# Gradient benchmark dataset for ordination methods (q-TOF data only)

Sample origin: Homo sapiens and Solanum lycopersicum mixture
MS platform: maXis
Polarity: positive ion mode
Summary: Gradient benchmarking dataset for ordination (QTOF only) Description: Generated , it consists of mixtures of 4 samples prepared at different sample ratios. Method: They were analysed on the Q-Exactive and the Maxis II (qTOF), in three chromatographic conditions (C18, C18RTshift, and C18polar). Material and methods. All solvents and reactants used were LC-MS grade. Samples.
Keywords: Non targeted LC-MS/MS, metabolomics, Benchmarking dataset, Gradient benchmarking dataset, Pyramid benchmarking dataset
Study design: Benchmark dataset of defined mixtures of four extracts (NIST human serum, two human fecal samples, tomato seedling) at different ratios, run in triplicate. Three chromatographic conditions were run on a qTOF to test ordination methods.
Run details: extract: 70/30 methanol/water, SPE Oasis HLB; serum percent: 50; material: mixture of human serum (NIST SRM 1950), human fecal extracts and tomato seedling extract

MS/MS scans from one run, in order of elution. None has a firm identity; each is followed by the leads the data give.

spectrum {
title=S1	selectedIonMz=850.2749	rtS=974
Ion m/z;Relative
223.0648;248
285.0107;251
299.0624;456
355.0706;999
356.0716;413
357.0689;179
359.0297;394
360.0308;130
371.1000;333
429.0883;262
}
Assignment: Likely siloxane background ion.

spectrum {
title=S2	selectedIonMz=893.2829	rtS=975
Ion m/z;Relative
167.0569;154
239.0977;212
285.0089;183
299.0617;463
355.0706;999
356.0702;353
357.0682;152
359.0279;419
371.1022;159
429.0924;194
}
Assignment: Likely siloxane background ion.

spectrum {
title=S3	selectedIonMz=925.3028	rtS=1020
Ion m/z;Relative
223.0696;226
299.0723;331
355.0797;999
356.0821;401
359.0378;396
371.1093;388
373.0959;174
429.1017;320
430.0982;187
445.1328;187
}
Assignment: Likely siloxane background ion. This scan alone may not settle the call.
